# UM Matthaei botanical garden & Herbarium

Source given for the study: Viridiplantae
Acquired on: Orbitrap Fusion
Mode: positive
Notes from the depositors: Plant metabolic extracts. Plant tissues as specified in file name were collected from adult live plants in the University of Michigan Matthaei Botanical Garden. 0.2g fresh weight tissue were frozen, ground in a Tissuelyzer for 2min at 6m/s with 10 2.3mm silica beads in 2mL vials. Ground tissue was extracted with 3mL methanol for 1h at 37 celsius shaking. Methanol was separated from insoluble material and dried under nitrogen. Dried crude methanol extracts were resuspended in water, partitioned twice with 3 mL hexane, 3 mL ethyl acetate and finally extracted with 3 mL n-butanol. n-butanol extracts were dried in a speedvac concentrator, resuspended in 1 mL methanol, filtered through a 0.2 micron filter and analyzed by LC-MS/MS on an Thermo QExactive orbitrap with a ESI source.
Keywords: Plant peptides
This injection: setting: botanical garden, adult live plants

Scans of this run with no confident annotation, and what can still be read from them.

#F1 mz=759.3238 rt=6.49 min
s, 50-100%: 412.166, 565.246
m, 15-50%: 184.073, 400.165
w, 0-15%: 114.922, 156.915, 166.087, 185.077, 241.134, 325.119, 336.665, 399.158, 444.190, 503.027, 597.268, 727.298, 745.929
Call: Mass differences fit CH4O to 727.298. Fragments with one fitting formula: 166.087 C9H12NO2+. Formula: undetermined. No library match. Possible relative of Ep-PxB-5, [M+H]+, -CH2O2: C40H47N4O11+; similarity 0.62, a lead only.

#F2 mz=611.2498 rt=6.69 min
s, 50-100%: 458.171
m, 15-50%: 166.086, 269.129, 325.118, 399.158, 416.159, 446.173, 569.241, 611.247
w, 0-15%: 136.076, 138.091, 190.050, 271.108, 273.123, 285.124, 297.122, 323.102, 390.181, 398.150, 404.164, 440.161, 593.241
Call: Likely formula C34H34N4O7 ([M+H]+, ion C34H35N4O7+). Likely class: Tetrapyrroles and derivatives.
Assigned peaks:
136.076: C8H10NO+
138.091: C8H12NO+
166.086: C9H12NO2+
190.050: C10H8NO3+
269.129: C16H17N2O2+
271.108: C15H15N2O3+
273.123: C15H17N2O3+
285.124: C16H17N2O3+
325.118: C18H17N2O4+
390.181: C23H24N3O3+
398.150: C24H20N3O3+
399.158: C24H21N3O3+•
404.164: C28H22NO2+
416.159: C21H24N2O7+•
440.161: C26H22N3O4+
458.171: C26H24N3O5+
569.241: C32H33N4O6+
593.241: C34H33N4O6+
611.247: precursor

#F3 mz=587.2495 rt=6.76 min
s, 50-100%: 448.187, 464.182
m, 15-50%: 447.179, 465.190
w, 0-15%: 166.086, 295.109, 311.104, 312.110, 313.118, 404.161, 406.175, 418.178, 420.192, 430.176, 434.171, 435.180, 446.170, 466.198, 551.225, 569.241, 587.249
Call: Composition C31H39O11+; not identified further. This scan alone may not settle the call.

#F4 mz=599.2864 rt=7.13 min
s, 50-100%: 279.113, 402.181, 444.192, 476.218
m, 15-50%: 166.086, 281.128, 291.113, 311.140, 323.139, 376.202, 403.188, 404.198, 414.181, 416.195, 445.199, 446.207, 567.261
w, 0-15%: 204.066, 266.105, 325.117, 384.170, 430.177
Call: Likely formula C34H38N4O6 ([M+H]+, ion C34H39N4O6+). Likely class: Tetrapyrroles and derivatives.
Assigned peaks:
166.086: C9H12NO2+
204.066: C11H10NO3+
266.105: C16H14N2O2+•
279.113: C17H15N2O2+
281.128: C17H17N2O2+
291.113: C18H15N2O2+
311.140: C18H19N2O3+
323.139: C19H19N2O3+
376.202: C23H26N3O2+
384.170: C24H22N3O2+
402.181: C24H24N3O3+
403.188: C24H25N3O3+•
404.198: C24H26N3O3+
414.181: C25H24N3O3+
416.195: C22H28N2O6+•
430.177: C25H24N3O4+
444.192: C26H26N3O4+
445.199: C26H27N3O4+•
446.207: C26H28N3O4+
476.218: C27H30N3O5+
567.261: C33H35N4O5+

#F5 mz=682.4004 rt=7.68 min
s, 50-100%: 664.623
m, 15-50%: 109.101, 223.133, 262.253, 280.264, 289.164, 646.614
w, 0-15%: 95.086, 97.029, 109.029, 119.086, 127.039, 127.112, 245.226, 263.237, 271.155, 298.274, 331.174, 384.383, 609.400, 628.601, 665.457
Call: Composition C32H60NO14+; not identified further.
Assigned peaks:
95.086: C7H11+
97.029: C5H5O2+
109.029: C6H5O2+
109.101: C8H13+
119.086: C9H11+
127.039: C6H7O3+
127.112: C8H15O+
223.133: C13H19O3+
262.253: C18H32N+
263.237: C18H31O+
271.155: C14H23O5+
280.264: C18H34NO+
289.164: C14H25O6+
298.274: C18H36NO2+
384.383: C24H50NO2+

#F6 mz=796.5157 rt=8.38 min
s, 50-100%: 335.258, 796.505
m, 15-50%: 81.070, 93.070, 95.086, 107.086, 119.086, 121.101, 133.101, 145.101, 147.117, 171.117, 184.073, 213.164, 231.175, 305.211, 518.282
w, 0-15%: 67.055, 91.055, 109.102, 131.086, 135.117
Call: Fragments with one fitting formula: 171.117 C13H15+, 147.117 C11H15+, 145.101 C11H13+, 135.117 C10H15+, 133.101 C10H13+, 131.086 C10H11+, 121.101 C9H13+, 119.086 C9H11+, 109.102 C8H13+, 107.086 C8H11+, 95.086 C7H11+, 93.070 C7H9+, 91.055 C7H7+, 81.070 C6H9+. Possible markers: 91.055 (benzyl or tropylium). Formula: undetermined. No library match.
